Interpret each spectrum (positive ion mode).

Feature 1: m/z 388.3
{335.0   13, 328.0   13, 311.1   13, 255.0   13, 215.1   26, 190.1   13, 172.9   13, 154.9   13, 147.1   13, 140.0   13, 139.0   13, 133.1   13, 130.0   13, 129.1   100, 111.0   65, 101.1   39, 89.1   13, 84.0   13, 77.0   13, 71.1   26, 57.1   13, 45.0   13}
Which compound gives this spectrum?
Peaks explained: 71.1 C5H11+, 45.0 C2H5O+. Ion formula probably C20H38NO6+. The spectrum may be mixed. tR 8.3 min.

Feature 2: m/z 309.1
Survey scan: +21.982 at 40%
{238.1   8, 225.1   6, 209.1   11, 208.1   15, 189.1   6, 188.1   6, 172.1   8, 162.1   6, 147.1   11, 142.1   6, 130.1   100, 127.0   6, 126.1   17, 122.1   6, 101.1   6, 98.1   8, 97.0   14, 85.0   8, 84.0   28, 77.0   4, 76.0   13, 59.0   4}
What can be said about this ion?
Ion formula probably C15H21N2O5+. This spectrum alone may not be enough to confirm it. (p = 0.63). tR 6.2 min.

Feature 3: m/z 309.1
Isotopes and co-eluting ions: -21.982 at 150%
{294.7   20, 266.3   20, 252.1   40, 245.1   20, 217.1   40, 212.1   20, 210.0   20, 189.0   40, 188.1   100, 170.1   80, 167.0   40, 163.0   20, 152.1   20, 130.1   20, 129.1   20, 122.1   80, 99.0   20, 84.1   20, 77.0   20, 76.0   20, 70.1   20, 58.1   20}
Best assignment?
Ion formula probably C11H21N2O8+. This spectrum alone may not be enough to confirm it. tR 6.0 min.

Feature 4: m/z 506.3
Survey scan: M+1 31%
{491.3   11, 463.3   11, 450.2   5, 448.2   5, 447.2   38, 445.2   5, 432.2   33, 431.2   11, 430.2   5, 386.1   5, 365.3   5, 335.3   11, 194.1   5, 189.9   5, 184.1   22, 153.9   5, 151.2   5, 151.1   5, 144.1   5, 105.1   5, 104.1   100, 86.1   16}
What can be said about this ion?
Ion formula probably C25H45ClNO7+. This spectrum alone may not be enough to confirm it. tR 3.0 min.

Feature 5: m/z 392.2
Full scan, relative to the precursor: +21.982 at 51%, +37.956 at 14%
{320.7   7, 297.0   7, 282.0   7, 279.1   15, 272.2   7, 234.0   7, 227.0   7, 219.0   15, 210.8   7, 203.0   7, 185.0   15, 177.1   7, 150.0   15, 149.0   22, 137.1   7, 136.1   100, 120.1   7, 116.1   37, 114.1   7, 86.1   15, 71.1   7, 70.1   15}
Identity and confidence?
Ion formula probably C20H30N3O3S+. This spectrum alone may not be enough to confirm it. (p = 0.76). tR 3.8 min.
Structure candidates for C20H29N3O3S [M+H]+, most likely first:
- CCC(=O)NCCCCCNS(=O)(=O)c1cccc2c(N(C)C)cccc12 (in silico), p=0.15
- other, p=0.85

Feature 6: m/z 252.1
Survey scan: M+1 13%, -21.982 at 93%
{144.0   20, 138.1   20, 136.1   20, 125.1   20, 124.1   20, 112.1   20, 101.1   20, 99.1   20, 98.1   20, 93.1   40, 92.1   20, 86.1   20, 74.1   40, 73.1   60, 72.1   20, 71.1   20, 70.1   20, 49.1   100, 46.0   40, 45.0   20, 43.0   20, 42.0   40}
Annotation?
Ion formula probably C9H18NO7+. This spectrum alone may not be enough to confirm it. tR 5.8 min.

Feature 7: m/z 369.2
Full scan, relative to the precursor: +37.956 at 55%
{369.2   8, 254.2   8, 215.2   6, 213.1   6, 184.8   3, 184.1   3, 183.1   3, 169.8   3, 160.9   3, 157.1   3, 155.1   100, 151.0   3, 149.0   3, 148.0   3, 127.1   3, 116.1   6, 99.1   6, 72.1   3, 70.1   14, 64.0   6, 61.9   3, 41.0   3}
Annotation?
Ion formula probably C26H29N2+. tR 5.4 min.

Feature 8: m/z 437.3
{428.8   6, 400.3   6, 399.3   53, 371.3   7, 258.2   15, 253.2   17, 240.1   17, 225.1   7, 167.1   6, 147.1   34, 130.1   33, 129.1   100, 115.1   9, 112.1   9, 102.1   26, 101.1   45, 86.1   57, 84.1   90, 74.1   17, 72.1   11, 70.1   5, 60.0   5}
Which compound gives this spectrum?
Fragment formulas: 147.1 C11H15+, 130.1 C6H12NO2+, 102.1 C4H8NO2+, 86.1 C5H12N+. Ion formula probably C24H41N2O5+. tR 8.0 min.

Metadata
Sample origin: Homo sapiens
MS platform: ABI Sciex 6600 TripleTOF
Strain: MCF-7
Material: breast cancer cells
Genotype: YEATS9 knockdown
Run details: chromatography: Reversed phase; ACQUITY UPLC BEH Amide (100 x 2.1mm,1.7um); sample source: MCF-7 cell
Data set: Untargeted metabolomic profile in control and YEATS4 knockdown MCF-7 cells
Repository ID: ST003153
